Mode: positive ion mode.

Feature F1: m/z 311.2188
311.2192 : 100 <precursor>
81.0696 : 10 <C6H9+>
95.0852 : 8 <C7H11+>
109.1004 : 7 <C8H13+>
123.1174 : 3 <C9H15+>
83.0846 : 3 <C6H11+>
121.1001 : 3 <C9H13+>
135.1171 : 2 <C10H15+>
137.1304 : 2
233.2269 : 2
97.1007 : 2 <C7H13+>
82.0728 : 1
79.0539 : 1 <C6H7+>
111.1151 : 1
251.2322 : 1
107.0838 : 1
151.1134 : 1
111.0800 : 1 <C7H11O+>
149.1358 : 1
294.2481 : 1
309.0863 : 1
197.1861 : 1
94.0765 : 1
309.2780 : 1
294.2746 : 1
191.1854 : 1
96.0922 : 1
125.1320 : 1 <C9H17+>
292.2698 : 1
97.0642 : 1 <C6H9O+>
163.1490 : 1
292.7072 : 1
101.0610 : 1
138.1409 : 1
105.0461 : 1
110.1044 : 1
Call: C16H32NaO4+; most likely C16H32O4 as [M+Na]+. No structure assigned. Another ion of the same compound would help confirm this. It comes off at 299 s.

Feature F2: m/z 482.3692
227.2005 : 100 <C14H27O2+>
228.2043 : 15
Call: Likely CCCCCCCCCCCC(=O)OCCOCCOCCOCCOCCOCCO or a close isomer (C24H48O8, [M+NH4]+). It comes off at 284 s.
Ranked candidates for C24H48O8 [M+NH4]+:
  CCCCCCCCCCCC(=O)OCCOCCOCCOCCOCCOCCO (0.77)
  something else (0.23)

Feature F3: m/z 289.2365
227.2003 : 100 <C14H27O2+ (loss of C2H6O2)>
228.2027 : 15
183.1748 : 10 <C12H23O+>
95.0855 : 7 <C7H11+>
270.2813 : 6
85.1016 : 4
109.0999 : 4
Call: Likely Diethylene glycol monolaurate, CCCCCCCCCCCC(=O)OCCOCCO or a close isomer (C16H32O4, [M+H]+). Class: Fatty Acyls. It comes off at 299 s.
Ranked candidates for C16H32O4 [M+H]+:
  Diethylene glycol monolaurate, CCCCCCCCCCCC(=O)OCCOCCO (0.74)
  something else (0.26)

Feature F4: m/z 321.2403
321.2404 : 100 <precursor>
87.0443 : 13 <C4H7O2+>
113.0601 : 13 <C6H9O2+>
81.0691 : 12 <C6H9+>
95.0849 : 11 <C7H11+>
93.0696 : 10 <C7H9+>
81.0342 : 9 <C5H5O+>
121.0985 : 9
107.0861 : 8 <C8H11+>
135.1144 : 8
83.0846 : 6 <C6H11+>
79.0532 : 5 <C6H7+>
137.1313 : 4 <C10H17+>
149.1286 : 3
96.0892 : 3
123.1177 : 3
151.1479 : 3 <C11H19+>
119.0821 : 3
97.1012 : 3 <C7H13+>
245.2296 : 2
221.1856 : 2
127.0726 : 2 <C5H12NaO2+>
105.0421 : 2
189.1642 : 2
141.1218 : 2
147.1096 : 2
150.1327 : 2
165.1181 : 2
285.2467 : 2
146.0983 : 2
236.2120 : 2
123.0783 : 2 <C6H12NaO+>
206.0638 : 2
197.1482 : 2
239.1913 : 2
261.2553 : 2
Call: Best ion formula, uncertain: C18H34NaO3+. This scan alone may not settle the call. It comes off at 329 s.

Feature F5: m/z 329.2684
95.0850 : 100 <C7H11+>
81.0697 : 70 <C6H9+>
109.1004 : 51 <C8H13+>
121.1006 : 22 <C9H13+>
233.2240 : 21
135.1164 : 19 <C10H15+>
83.0848 : 16 <C6H11+>
97.1008 : 13 <C7H13+>
123.1162 : 13 <C9H15+>
251.2335 : 13
93.0673 : 12
149.1323 : 12 <C11H17+>
137.1321 : 8 <C10H17+>
96.0881 : 8
107.0852 : 8 <C8H11+>
85.0647 : 7 <C5H9O+>
234.2264 : 6
136.1201 : 6
122.1041 : 6
293.2452 : 5
151.1458 : 5
103.0391 : 5 <C4H7O3+>
163.1482 : 5 <C12H19+>
269.2374 : 4
84.0892 : 4
79.0545 : 4
152.1502 : 4
124.1196 : 3
252.2385 : 3
101.0588 : 3
Call: [M+H]+ of C19H36O4; a weak lead is Avocadene 1-acetate, C=CCCCCCCCCCCCC(O)CC(O)COC(C)=O or something close to it. It comes off at 310 s.
Ranked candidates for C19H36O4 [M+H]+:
  Avocadene 1-acetate, C=CCCCCCCCCCCCC(O)CC(O)COC(C)=O (0.66)
  [(3R,5R)-1,3-dihydroxyheptadec-16-en-5-yl] acetate, C=CCCCCCCCCCCC(CC(O)CCO)OC(C)=O (0.07)
  3,5-dihydroxyheptadec-16-enyl acetate, C=CCCCCCCCCCCC(O)CC(O)CCOC(C)=O (0.05)
  1,5-dihydroxyheptadec-16-en-3-yl acetate, C=CCCCCCCCCCCC(O)CC(CCO)OC(C)=O (0.04)
  something else (0.18)

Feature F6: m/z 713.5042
255.2315 : 100 <C16H31O2+>
256.2349 : 16
133.0853 : 10 <C6H13O3+>
89.0594 : 8 <C4H9O2+>
177.1123 : 5 <C8H17O4+>
Call: Likely CCCCCCCCCCCCCC(=O)OCCOCCOCCOCCOCCOCCOCCOCCOCCOCCOCCO or a close isomer (C36H72O13, [M+H]+). It comes off at 307 s.
Ranked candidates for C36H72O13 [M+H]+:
  CCCCCCCCCCCCCC(=O)OCCOCCOCCOCCOCCOCCOCCOCCOCCOCCOCCO (0.72)
  something else (0.28)

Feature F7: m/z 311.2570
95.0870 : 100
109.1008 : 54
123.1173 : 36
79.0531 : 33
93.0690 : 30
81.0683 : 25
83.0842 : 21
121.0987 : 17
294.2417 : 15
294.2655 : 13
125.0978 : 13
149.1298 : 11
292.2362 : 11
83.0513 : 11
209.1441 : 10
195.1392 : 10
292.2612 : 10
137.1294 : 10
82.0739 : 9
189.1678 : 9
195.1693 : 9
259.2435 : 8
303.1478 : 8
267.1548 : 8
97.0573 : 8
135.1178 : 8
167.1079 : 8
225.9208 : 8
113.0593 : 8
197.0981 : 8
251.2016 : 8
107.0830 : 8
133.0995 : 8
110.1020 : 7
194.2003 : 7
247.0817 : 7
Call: Composition C19H35O3+; not identified further. It comes off at 298 s.

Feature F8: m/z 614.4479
227.2006 : 100 <C14H27O2+>
228.2037 : 12
614.4481 : 9 <precursor>
597.4216 : 8 <C30H61O11+ (loss of NH3)>
133.0856 : 6 <C6H13O3+>
89.0596 : 5 <C4H9O2+>
177.1105 : 4
Call: Likely CCCCCCCCCCCC(=O)OCCOCCOCCOCCOCCOCCOCCOCCOCCO or a close isomer (C30H60O11, [M+NH4]+). It comes off at 277 s.
Ranked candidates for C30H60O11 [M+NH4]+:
  CCCCCCCCCCCC(=O)OCCOCCOCCOCCOCCOCCOCCOCCOCCO (0.72)
  something else (0.28)

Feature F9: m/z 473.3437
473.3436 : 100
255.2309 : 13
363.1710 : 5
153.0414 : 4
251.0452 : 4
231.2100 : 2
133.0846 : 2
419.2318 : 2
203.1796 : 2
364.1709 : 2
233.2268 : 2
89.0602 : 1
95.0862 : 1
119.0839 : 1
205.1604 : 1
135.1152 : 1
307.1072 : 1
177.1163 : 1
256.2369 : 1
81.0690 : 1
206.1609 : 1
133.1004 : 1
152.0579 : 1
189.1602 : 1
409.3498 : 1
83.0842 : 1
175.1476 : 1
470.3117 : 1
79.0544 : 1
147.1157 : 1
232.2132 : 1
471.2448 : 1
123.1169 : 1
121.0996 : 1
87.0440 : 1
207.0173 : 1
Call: Best ion formula, uncertain: C24H50NaO7+. Another ion of the same compound would help confirm this. It comes off at 300 s.

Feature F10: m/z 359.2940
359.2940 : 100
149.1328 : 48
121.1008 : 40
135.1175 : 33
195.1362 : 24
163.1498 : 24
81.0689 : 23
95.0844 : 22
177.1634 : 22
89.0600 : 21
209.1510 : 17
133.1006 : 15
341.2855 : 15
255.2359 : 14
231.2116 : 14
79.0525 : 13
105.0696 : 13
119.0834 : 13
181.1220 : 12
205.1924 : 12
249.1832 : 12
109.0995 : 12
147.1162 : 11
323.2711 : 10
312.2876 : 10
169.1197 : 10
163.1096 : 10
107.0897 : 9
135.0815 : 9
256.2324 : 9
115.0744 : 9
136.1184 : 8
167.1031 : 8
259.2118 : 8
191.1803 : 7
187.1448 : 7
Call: Composition C24H39O2+; not identified further. It comes off at 308 s.

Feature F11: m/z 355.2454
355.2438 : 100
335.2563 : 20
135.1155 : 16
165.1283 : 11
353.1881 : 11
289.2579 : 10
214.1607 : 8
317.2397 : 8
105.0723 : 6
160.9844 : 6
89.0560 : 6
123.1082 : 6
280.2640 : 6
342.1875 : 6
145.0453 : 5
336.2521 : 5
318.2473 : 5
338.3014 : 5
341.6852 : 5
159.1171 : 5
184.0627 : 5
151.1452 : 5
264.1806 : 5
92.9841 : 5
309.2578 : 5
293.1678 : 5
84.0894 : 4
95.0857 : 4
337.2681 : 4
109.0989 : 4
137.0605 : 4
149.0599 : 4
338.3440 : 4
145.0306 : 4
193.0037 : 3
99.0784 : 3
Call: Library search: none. No confident formula. Precursor loses C3H9NO2 to 264.1806. Small ions: 159.1171 C12H15+, 95.0857 C7H11+. It comes off at 297 s.

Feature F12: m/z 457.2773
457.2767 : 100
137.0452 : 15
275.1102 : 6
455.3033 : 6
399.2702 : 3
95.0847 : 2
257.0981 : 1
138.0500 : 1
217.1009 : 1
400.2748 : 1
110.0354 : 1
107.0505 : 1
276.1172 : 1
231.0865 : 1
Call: Best ion formula, uncertain: C22H42NaO8+. It comes off at 289 s.

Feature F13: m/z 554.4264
255.2312 : 100 <C16H31O2+>
256.2349 : 18
537.3976 : 5 <C28H57O9+ (loss of NH3)>
227.2001 : 5 <C14H27O2+>
133.0863 : 4
554.4230 : 3 <precursor>
Call: [M+NH4]+ of C28H56O9; a weak lead is CCCCCCCCCCCCCC(=O)OCCOCCOCCOCCOCCOCCOCCO or something close to it. Class: Fatty Acyls. It comes off at 321 s.
Ranked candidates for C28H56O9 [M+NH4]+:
  CCCCCCCCCCCCCC(=O)OCCOCCOCCOCCOCCOCCOCCO (0.67)
  something else (0.33)

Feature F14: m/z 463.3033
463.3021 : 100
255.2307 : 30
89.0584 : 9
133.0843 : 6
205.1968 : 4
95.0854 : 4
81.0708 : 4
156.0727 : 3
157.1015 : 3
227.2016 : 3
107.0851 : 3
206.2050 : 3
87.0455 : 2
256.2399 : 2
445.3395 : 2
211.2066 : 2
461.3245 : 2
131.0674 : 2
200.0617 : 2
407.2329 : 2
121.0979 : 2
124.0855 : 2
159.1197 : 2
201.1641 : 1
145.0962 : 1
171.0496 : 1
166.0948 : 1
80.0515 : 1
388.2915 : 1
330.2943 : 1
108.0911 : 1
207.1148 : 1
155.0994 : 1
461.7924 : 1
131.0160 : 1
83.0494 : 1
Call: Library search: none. No confident formula. Small ions: 157.1015 C12H13+, 107.0851 C8H11+, 95.0854 C7H11+. It comes off at 299 s.

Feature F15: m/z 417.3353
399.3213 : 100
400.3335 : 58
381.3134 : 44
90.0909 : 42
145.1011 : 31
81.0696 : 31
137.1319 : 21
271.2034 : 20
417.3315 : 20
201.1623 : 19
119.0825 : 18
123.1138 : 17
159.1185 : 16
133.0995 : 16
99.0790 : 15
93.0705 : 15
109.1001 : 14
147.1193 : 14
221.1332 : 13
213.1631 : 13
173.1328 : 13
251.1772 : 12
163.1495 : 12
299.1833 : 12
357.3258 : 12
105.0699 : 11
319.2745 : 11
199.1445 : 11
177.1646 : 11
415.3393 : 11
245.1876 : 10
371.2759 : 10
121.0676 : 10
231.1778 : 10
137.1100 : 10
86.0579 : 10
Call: Composition C27H45O3+; not identified further. It comes off at 296 s.

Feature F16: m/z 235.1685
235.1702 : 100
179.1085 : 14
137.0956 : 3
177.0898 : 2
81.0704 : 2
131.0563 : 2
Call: C15H23O2+; most likely C15H22O2 as [M+H]+. No structure assigned. It comes off at 295 s.

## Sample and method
Organism: Homo sapiens
MS platform: maXis
Method: maXis QTOF LC-MS
Treatment: diet with fewer than 10 types of plants
Dataset: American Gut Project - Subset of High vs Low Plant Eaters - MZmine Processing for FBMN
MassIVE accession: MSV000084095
